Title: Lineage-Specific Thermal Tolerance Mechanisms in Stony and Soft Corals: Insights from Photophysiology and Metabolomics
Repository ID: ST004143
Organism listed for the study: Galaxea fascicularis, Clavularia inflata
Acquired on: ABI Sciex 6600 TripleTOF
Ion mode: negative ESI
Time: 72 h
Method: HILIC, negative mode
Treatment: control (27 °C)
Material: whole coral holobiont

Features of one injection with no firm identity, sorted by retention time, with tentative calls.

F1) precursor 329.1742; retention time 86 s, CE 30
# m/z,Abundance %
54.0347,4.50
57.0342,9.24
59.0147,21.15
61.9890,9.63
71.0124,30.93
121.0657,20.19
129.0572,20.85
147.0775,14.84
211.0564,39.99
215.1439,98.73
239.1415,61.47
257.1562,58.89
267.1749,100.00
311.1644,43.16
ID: Likely formula C20H26O4 ([M-H]-, ion C20H25O4-). Likely class: Fatty Acyls.
Peak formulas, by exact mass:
- 57.0342 = C3H5O-
- 59.0147 = C2H3O2-
- 71.0124 = C3H3O2-
- 121.0657 = C8H9O-
- 129.0572 = C6H9O3-
- 215.1439 = C15H19O-
- 239.1415 = C17H19O- (loss of C3H6O3)
- 257.1562 = C17H21O2- (loss of C3H4O2)
- 267.1749 = C19H23O- (loss of CH2O3)
- 311.1644 = C20H23O3- (loss of H2O)

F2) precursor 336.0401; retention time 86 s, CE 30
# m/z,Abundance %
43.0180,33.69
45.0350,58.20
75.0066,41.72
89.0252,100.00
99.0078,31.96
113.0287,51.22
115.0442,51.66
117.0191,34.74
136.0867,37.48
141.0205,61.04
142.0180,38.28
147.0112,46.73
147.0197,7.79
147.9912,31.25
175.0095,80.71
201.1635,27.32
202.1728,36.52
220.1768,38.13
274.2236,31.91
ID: Fragments with one fitting formula: 45.0350 C2H5O-, 43.0180 C2H3O-. The spectrum may be mixed.

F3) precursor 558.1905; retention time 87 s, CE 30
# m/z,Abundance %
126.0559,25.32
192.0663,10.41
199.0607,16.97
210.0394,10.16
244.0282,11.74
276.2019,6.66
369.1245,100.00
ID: Candidate ion formulas, none certain: C28H33NO9P- 0.18.

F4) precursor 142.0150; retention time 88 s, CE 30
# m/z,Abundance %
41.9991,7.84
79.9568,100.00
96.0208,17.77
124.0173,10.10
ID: Tentative composition C5H4NO4-. Much of the strong signal is not assigned to this ion. The spectrum may be mixed.

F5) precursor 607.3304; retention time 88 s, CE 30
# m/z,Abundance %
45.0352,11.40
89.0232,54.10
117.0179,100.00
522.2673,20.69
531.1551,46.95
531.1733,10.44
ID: Fragments with one fitting formula: 89.0232 C3H5O3-, 45.0352 C2H5O-.

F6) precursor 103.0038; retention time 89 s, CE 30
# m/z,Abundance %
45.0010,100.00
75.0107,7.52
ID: Tentative composition C3H3O4-. Much of the strong signal is not assigned to this ion.

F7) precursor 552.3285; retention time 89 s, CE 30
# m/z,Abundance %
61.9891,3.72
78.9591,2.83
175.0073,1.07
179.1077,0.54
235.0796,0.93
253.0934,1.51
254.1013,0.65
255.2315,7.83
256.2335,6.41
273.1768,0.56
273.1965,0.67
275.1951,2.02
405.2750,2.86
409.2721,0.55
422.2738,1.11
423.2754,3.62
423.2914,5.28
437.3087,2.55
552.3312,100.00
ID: Candidate ion formulas, none certain: C26H51NO9P- 0.71. If C26H51NO9P-: assigned ions: 423.2754 C24H39O6-, 409.2721 C20H42O6P-, 405.2750 C21H42O5P-, 255.2315 C16H31O2-, 254.1013 C12H16NO5-, 179.1077 C11H15O2-, 78.9591 O3P-. Precursor loses C5H7NO3 to 423.2914.

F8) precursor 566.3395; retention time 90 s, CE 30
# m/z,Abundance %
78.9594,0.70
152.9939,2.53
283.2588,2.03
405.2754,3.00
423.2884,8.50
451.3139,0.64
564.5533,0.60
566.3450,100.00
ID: Candidate ion formulas, none certain: C27H53NO9P- 0.28.
